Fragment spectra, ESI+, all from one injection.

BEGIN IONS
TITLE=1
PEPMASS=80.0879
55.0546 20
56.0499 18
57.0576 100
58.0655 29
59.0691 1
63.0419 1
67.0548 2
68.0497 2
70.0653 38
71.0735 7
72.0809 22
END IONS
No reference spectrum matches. No formula scored well. The spectrum may be mixed. RT 0.5 min. CE 32.

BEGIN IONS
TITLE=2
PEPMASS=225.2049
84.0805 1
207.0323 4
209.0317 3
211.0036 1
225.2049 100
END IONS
Ion formula C10H26N4Na+; adduct and structure open. Another ion of the same compound would help confirm this. RT 0.5 min. CE 32.

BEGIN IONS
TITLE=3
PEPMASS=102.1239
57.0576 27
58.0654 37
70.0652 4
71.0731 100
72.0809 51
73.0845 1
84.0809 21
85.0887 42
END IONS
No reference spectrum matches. No formula scored well. The spectrum may be mixed. RT 0.4 min. CE 32.

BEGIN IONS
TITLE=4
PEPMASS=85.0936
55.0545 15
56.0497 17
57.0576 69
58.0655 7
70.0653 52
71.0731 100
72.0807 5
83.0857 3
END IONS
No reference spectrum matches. No formula scored well. The spectrum may be mixed. RT 0.5 min. CE 32.

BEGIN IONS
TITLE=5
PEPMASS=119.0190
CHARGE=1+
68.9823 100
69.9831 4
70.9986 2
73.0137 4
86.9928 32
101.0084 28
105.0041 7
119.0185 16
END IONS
Likely magnesium adduct ion: MgC2H7O4+. RT 0.5 min. CE 32.

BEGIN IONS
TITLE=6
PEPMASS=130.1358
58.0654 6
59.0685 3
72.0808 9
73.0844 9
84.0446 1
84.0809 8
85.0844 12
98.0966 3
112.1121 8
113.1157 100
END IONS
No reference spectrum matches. No formula scored well. Low-mass fragments fit 84.0809 C5H10N+, 72.0808 C4H10N+, 58.0654 C3H8N+. The spectrum may be mixed. RT 0.4 min. CE 32.

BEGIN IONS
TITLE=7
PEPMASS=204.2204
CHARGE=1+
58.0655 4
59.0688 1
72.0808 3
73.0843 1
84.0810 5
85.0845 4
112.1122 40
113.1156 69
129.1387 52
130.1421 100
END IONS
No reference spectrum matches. No formula scored well. Low-mass fragments fit 129.1387 C7H17N2+. The spectrum may be mixed. RT 0.5 min. CE 32.

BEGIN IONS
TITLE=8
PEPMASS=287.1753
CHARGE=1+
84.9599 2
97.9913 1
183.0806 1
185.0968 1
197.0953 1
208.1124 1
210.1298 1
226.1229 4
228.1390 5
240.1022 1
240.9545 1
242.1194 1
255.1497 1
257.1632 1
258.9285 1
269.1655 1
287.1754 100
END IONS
Tentative composition C17H23N2O2+. A better scan would help confirm this. RT 0.5 min. CE 32.
Peaks:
  287.1754 = C17H23N2O2+ (precursor)
  269.1655 = C17H21N2O+
  255.1497 = C16H19N2O+
  228.1390 = C15H18NO+
  226.1229 = C15H16NO+
  208.1124 = C15H14N+
  197.0953 = C14H13O+
  185.0968 = C13H13O+
  183.0806 = C13H11O+

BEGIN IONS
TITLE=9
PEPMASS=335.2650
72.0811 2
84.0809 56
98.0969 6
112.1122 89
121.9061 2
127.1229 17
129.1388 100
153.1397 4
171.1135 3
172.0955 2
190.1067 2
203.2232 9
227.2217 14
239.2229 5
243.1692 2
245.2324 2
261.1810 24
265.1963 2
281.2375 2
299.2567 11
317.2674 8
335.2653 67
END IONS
Ion C15H35N4O4+, likely [M+H]+ of C15H34N4O4; structure open. RT 0.5 min. CE 32.
Peaks:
  335.2653 = C15H35N4O4+ (precursor)
  261.1810 = C12H25N2O4+
  239.2229 = C13H27N4+
  203.2232 = C10H27N4+
  129.1388 = C7H17N2+
  127.1229 = C7H15N2+
  112.1122 = C7H14N+
  98.0969 = C6H12N+
  84.0809 = C5H10N+
Structure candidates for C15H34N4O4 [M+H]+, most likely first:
  NCCCNCCCCNCCCNC1OCC(O)C(O)C1O (in silico) 0.06
  NCCCNCCCCNCCCNC1OC(CO)C(O)C1O (in silico) 0.06
  something else 0.88

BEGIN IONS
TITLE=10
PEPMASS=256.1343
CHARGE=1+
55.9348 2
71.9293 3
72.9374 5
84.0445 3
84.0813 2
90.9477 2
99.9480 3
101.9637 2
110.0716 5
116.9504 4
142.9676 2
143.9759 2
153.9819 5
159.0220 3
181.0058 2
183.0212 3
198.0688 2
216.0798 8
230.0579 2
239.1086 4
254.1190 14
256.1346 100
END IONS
Likely iron adduct ion: FeC10H24N4+. RT 0.5 min. CE 32.

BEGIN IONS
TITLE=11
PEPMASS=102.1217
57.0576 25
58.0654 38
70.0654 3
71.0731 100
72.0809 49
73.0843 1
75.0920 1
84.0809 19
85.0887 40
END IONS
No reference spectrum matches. No formula scored well. The spectrum may be mixed. RT 0.5 min. CE 32.

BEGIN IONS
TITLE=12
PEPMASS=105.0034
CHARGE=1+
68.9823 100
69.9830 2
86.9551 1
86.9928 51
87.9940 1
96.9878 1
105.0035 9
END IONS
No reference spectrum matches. No formula scored well. Neutral losses: H2O to 86.9928, 2 H2O to 68.9823. RT 0.5 min. CE 32.

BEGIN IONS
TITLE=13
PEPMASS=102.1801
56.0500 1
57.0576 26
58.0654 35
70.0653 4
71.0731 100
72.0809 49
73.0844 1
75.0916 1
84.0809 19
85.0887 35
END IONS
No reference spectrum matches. No formula scored well. The spectrum may be mixed. RT 0.5 min. CE 32.

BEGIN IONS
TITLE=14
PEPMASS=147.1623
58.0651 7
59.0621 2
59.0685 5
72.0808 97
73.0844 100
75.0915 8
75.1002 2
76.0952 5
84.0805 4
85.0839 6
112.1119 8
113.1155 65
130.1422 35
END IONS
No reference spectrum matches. No formula scored well. Low-mass fragments fit 72.0808 C4H10N+, 58.0651 C3H8N+. The spectrum may be mixed. RT 0.4 min. CE 32.

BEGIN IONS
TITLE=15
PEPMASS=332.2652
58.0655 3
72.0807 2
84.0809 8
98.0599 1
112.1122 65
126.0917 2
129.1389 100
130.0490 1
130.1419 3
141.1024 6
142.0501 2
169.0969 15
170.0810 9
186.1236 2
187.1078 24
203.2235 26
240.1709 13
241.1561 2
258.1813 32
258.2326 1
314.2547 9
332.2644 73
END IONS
Tentatively NCCCNCCCCNCCCNC(=O)CCC(N)C(=O)O (C15H33N5O3, [M+H]+). Likely class: Carboxylic acids and derivatives. RT 0.5 min. CE 32.
Peaks:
  332.2644 = C15H34N5O3+ (precursor)
  314.2547 = C15H32N5O2+
  258.1813 = C12H24N3O3+
  240.1709 = C12H22N3O2+
  203.2235 = C10H27N4+
  187.1078 = C8H15N2O3+
  170.0810 = C8H12NO3+
  169.0969 = C8H13N2O2+
  141.1024 = C7H13N2O+
  129.1389 = C7H17N2+
  112.1122 = C7H14N+
  84.0809 = C5H10N+
Structure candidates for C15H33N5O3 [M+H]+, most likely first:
  NCCCNCCCCNCCCNC(=O)CCC(N)C(=O)O 0.67
  something else 0.33

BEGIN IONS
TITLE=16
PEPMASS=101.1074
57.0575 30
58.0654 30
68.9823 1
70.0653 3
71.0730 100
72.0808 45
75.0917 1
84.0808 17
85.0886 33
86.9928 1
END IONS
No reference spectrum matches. No formula scored well. Low-mass fragments fit 84.0808 C5H10N+, 72.0808 C4H10N+, 58.0654 C3H8N+. The spectrum may be mixed. RT 0.5 min. CE 32.

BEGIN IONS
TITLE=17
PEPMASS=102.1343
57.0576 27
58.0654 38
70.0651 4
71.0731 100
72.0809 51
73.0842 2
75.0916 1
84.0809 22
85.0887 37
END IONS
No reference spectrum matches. No formula scored well. The spectrum may be mixed. RT 0.5 min. CE 32.

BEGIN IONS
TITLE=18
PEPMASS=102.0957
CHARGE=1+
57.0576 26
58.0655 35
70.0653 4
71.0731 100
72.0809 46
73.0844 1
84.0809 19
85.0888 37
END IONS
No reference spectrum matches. No formula scored well. The spectrum may be mixed. RT 0.5 min. CE 32.

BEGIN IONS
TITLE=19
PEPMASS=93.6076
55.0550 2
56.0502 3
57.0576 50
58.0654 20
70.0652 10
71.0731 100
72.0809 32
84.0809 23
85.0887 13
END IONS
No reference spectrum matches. No formula scored well. The spectrum may be mixed. RT 0.5 min. CE 32.

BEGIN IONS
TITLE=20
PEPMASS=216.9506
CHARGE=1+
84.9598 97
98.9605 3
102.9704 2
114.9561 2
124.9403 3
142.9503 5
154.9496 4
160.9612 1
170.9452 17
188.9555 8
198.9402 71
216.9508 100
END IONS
Likely inorganic or metal-containing ion. RT 0.5 min. CE 32.

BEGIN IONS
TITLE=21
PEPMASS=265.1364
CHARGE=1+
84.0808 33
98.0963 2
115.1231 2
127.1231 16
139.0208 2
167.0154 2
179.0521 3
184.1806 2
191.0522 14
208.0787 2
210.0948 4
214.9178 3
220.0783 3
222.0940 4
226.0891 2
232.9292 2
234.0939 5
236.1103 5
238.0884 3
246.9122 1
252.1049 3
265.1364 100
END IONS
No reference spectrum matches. Formula candidates: C14H21N2OS+, score 0.30. Neutral losses: CH5N to 234.0939. Low-mass fragments fit 127.1231 C7H15N2+, 115.1231 C6H15N2+, 98.0963 C6H12N+, 84.0808 C5H10N+. RT 0.5 min. CE 32.

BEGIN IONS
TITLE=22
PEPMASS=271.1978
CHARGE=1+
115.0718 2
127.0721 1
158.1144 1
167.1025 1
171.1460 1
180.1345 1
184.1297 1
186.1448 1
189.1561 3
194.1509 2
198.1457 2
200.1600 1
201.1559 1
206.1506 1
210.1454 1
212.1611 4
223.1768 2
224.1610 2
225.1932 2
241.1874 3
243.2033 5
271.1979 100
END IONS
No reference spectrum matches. No formula scored well. Neutral losses: CO to 243.2033, CH2O to 241.1874, CH2O2 to 225.1932, C3H9NO2 to 180.1345. RT 0.5 min. CE 32.

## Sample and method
Source: Homo sapiens
MS platform: Thermo Q Exactive HF-X Orbitrap
Preparation in this study: Seminal plasma (50 µL) extracted with methanol containing tryptophan-d5, dried, reconstituted in water-methanol; reversed-phase UPLC HSS T3 C18, Q Exactive HF-X Orbitrap.
Material: seminal plasma
Clinical group: low semen quality
Birth outcome: Live birth
Run details: seminal quality: LSQ
Title: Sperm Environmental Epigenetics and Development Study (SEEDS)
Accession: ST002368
